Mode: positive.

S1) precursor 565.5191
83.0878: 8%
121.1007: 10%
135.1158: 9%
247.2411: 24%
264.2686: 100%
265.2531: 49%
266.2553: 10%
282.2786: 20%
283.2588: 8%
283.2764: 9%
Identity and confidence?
Ion formula C36H69O4+; adduct and structure open. Another ion of the same compound would help confirm this. Some main peaks are unassigned, so the spectrum may be mixed. Retention 628 s.

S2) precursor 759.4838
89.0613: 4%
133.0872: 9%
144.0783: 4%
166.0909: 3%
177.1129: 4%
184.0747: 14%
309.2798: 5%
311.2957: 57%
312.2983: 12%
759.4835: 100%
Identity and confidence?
Small ions: 89.0613 C4H9O2+. Ranked ion formulas (unconfirmed): C40H72O11P+ (87% of fragment height). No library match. Retention 516 s.

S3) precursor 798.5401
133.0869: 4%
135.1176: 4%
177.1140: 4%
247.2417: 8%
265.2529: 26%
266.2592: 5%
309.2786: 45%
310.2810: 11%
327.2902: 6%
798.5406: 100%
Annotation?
No confident formula. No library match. Retention 601 s.

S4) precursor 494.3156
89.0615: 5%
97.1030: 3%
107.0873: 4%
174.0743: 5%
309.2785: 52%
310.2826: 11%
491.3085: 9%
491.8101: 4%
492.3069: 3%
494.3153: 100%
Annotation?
Small ions: 107.0873 C8H11+, 97.1030 C7H13+, 89.0615 C4H9O2+. No confident formula. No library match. Retention 500 s.

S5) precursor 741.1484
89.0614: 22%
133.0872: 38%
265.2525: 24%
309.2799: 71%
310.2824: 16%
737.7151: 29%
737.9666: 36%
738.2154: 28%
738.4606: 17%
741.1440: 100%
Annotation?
Small ions: 89.0614 C4H9O2+. Possible markers: 89.0614 (polyethylene glycol unit). No confident formula. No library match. Retention 579 s.

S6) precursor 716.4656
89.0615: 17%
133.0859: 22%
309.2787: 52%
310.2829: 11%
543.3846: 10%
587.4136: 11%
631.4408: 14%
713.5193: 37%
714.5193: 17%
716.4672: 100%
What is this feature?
[M+NH4]+ of C34H66O12S; a weak lead is CCCCCCCCC=CCCCCCCCCOCCOCCOCCOCCOCCOCCOCCOC(=O)CS(=O)(=O)O or something close to it. Estimated probability 0.67. Retention 602 s.
Possible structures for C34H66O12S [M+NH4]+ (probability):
- CCCCCCCCC=CCCCCCCCCOCCOCCOCCOCCOCCOCCOCCOC(=O)CS(=O)(=O)O, p=0.67
- none of these, p=0.33

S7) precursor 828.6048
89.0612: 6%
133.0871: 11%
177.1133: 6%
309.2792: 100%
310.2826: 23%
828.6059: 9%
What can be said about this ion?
Peaks explained: 309.2792 C20H37O2+, 89.0612 C4H9O2+. [M+NH4]+ of C42H82O14; a weak lead is CCCCCCCCC=CCCCCCCCC(=O)OCCOCCOCCOCCOCCOCCOCCOCCOCCOCCOCCOCCO or something close to it. Estimated probability 0.58. Retention 506 s.
Possible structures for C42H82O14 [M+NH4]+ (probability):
- CCCCCCCCC=CCCCCCCCC(=O)OCCOCCOCCOCCOCCOCCOCCOCCOCCOCCOCCOCCO, p=0.58
- CCCCCCCCC=CCCCCCCCC(=O)C(O)COCCOCCOCCOCCOCCOCCOCCOCCOCCOCCOCCO, p=0.05
- none of these, p=0.37

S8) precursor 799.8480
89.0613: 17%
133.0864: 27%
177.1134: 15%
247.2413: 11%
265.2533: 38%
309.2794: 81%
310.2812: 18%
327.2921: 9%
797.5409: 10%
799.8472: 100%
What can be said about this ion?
Small ions: 89.0613 C4H9O2+. Possible markers: 89.0613 (polyethylene glycol unit). No confident formula. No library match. Retention 576 s.

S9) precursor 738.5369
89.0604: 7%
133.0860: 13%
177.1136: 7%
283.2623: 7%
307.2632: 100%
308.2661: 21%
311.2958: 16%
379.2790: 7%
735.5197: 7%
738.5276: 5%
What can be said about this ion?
Fragments: 311.2958 C20H39O2+, 307.2632 C20H35O2+, 283.2623 C18H35O2+. [M+NH4]+ of C38H72O12; a weak lead is CCCCCC=CCC=CCCCCCCCC(=O)OCCOCCOCCOCCOCCOCCOCCOCCOCCOCCO or something close to it. Estimated probability 0.69. Retention 482 s.
Possible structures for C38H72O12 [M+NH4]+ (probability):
- CCCCCC=CCC=CCCCCCCCC(=O)OCCOCCOCCOCCOCCOCCOCCOCCOCCOCCO, p=0.69
- none of these, p=0.31

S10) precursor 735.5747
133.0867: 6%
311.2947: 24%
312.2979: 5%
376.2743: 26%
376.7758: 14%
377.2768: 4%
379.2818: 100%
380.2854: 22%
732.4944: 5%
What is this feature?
Best ion formula, uncertain: C42H80NaO8+. A better scan would help confirm this. Estimated probability 0.77. Retention 488 s.

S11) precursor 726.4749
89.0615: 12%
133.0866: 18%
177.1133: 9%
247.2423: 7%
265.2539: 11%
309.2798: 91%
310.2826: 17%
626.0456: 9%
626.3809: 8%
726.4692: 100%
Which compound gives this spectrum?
Small ions: 89.0615 C4H9O2+. No confident formula. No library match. Retention 588 s.

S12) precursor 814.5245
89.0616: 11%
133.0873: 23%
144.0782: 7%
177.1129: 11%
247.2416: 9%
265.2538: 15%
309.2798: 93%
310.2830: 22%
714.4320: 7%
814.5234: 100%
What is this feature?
Best ion formula, uncertain: C36H82NO14P2+. Another ion of the same compound would help confirm this. Estimated probability 0.52. Retention 582 s.

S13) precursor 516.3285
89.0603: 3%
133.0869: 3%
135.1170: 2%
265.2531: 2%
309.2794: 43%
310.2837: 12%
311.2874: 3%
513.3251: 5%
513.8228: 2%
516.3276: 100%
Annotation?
Small ions: 89.0603 C4H9O2+. Ranked ion formulas (unconfirmed): C30H47NO4P+ (89% of fragment height). The first would be C30H46NO4P as [M+H]+. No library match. Retention 499 s.

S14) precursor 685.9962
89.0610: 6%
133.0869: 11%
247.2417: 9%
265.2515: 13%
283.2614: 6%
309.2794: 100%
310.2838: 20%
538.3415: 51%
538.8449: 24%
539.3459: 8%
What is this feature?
Small ions: 89.0610 C4H9O2+. No confident formula. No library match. Retention 615 s.

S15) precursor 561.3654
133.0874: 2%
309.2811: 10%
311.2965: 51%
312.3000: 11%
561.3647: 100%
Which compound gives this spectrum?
Ranked ion formulas (unconfirmed): C26H55N2NaO7P+ (97% of fragment height). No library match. Retention 526 s.

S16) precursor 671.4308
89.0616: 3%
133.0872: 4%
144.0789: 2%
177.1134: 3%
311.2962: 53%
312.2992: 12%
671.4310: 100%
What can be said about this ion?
Small ions: 89.0616 C4H9O2+. Ranked ion formulas (unconfirmed): C36H64O9P+ (97% of fragment height). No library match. Retention 520 s.

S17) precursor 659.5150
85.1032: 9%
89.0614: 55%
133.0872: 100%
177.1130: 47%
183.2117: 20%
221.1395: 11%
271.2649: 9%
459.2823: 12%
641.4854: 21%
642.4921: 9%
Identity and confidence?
Small ions: 89.0614 C4H9O2+, 85.1032 C6H13+. Possible markers: 89.0614 (polyethylene glycol unit). No confident formula. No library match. Retention 455 s.

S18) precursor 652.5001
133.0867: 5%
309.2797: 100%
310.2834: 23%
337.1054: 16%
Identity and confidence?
[M+NH4]+ of C34H66O10; a weak lead is CCCCCCCCC=CCCCCCCCC(=O)OCCOCCOCCOCCOCCOCCOCCOCCO or something close to it. Likely class: Fatty Acyls. Estimated probability 0.59. Retention 512 s.
Possible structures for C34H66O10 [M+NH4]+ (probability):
- CCCCCCCCC=CCCCCCCCC(=O)OCCOCCOCCOCCOCCOCCOCCOCCO, p=0.59
- none of these, p=0.41

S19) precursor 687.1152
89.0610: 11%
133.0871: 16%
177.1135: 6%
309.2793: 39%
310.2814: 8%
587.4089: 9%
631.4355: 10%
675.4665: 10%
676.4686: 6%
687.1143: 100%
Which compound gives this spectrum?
Small ions: 89.0610 C4H9O2+. Possible markers: 89.0610 (polyethylene glycol unit). No confident formula. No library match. Retention 602 s.

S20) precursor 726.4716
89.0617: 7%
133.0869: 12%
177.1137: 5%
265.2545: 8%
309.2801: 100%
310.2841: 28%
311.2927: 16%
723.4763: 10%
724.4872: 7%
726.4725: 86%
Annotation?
Small ions: 89.0617 C4H9O2+. Ranked ion formulas (unconfirmed): C39H69NO9P+ (83% of fragment height). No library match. Retention 537 s.

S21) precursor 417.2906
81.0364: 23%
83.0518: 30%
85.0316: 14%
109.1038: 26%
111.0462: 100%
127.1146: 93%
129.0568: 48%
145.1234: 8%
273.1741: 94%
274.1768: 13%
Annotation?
Small ions: 127.1146 C8H15O+, 109.1038 C8H13+, 83.0518 C5H7O+. No confident formula. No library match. Retention 435 s.

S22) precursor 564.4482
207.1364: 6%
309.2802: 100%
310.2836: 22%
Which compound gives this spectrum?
[M+NH4]+ of C30H58O8; a weak lead is CCCCCCCCC=CCCCCCCCC(=O)OCCOCCOCCOCCOCCOCCO or something close to it. Estimated probability 0.64. Retention 514 s.
Possible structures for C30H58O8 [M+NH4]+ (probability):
- CCCCCCCCC=CCCCCCCCC(=O)OCCOCCOCCOCCOCCOCCO, p=0.64
- none of these, p=0.36

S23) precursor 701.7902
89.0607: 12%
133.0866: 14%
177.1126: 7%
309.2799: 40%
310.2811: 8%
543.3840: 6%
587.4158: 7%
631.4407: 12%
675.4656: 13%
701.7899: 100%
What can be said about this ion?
Small ions: 89.0607 C4H9O2+. Possible markers: 89.0607 (polyethylene glycol unit). No confident formula. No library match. Retention 601 s.

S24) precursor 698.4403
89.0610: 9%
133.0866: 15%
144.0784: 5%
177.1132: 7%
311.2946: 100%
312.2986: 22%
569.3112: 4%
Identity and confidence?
Small ions: 89.0610 C4H9O2+. Ranked ion formulas (unconfirmed): C37H65NO9P+ (93% of fragment height). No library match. Retention 491 s.

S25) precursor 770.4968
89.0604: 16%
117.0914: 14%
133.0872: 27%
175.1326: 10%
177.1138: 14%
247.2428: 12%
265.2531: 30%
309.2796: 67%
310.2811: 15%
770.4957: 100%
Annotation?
Small ions: 89.0604 C4H9O2+. Possible markers: 89.0604 (polyethylene glycol unit). No confident formula. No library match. Retention 578 s.

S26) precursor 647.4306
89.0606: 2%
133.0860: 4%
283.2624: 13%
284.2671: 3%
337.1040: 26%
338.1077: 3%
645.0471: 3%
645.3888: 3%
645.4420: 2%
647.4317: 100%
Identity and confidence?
Small ions: 89.0606 C4H9O2+. Ranked ion formulas (unconfirmed): C34H64O9P+ (63% of fragment height). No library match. Retention 462 s.

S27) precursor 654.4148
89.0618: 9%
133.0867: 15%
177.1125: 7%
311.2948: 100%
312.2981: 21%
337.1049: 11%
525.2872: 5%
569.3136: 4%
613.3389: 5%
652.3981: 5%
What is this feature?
Small ions: 89.0618 C4H9O2+. Ranked ion formulas (unconfirmed): C33H62NNaO8P+ (90% of fragment height). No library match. Retention 494 s.

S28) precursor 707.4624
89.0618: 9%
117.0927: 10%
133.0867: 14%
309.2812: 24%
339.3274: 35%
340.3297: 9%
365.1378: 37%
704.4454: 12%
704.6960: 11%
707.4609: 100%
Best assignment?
Small ions: 89.0618 C4H9O2+. Possible markers: 89.0618 (polyethylene glycol unit). No confident formula. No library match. Retention 553 s.

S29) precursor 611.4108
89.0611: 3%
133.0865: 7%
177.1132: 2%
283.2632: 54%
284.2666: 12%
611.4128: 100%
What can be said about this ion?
Best ion formula, uncertain: C32H60NaO9+. Another ion of the same compound would help confirm this. Estimated probability 0.71. Retention 486 s.

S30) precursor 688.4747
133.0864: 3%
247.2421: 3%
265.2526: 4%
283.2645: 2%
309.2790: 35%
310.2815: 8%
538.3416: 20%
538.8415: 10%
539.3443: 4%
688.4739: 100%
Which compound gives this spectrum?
Ranked ion formulas (unconfirmed): C40H67NO6P+ (89% of fragment height). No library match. Retention 614 s.

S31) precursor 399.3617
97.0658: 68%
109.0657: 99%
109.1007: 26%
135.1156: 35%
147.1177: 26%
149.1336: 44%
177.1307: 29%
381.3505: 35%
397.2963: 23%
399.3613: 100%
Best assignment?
Neutral losses: H2O to 381.3505. Tentatively campest-4-en-3-one, CC(C)C(C)CCC(C)C1CCC2C3CCC4=CC(=O)CCC4(C)C3CCC12C (C28H46O, [M+H]+). Likely class: Steroids and steroid derivatives. Estimated probability 0.65. Retention 630 s.
Possible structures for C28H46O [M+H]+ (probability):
- campest-4-en-3-one, CC(C)C(C)CCC(C)C1CCC2C3CCC4=CC(=O)CCC4(C)C3CCC12C, p=0.65
- CCC(C)CCCC(C)C1CCC2C3CCC4=CC(=O)CCC4(C)C3CCC12C, p=0.03
- none of these, p=0.32

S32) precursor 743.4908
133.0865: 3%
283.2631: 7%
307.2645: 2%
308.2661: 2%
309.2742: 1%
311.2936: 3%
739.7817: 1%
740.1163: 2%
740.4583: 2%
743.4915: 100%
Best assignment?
[M+Na]+ of C38H72O12; a weak lead is CCCCCC=CCC=CCCCCCCCC(=O)OCCOCCOCCOCCOCCOCCOCCOCCOCCOCCO or something close to it. Another ion of the same compound would help confirm this. Estimated probability 0.67. Retention 481 s.

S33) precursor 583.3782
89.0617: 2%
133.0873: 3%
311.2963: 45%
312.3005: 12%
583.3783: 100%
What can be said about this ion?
Ranked ion formulas (unconfirmed): C32H56O7P+ (97% of fragment height). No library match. Retention 525 s.

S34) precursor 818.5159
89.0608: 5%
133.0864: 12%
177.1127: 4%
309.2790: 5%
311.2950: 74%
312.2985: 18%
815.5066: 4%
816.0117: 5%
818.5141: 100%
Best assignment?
Probably SHexCer 34:1;O3, C40H77NO12S, as [M+Na]+. Another ion of the same compound would help confirm this. Estimated probability 0.78. Retention 501 s.

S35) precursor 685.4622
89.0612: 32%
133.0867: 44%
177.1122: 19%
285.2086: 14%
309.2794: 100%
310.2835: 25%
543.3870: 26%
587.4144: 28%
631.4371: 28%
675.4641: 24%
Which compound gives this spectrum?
Neutral losses: 3 H2O to 631.4371. Small ions: 89.0612 C4H9O2+. Possible markers: 89.0612 (polyethylene glycol unit). No confident formula. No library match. Retention 603 s.

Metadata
Organism or sample type: Homo sapiens
Mass spectrometer: maXis
Study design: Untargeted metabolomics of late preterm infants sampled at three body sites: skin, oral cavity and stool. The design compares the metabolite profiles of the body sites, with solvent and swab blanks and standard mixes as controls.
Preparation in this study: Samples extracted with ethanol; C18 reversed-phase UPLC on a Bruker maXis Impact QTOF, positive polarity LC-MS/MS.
Method: C18 RP-UPLC maXis Impact positive mode
Clinical group: healthy late preterm infant
Material: feces
Tags: SEED, untargeted metabolomics, skin, fecal, oral
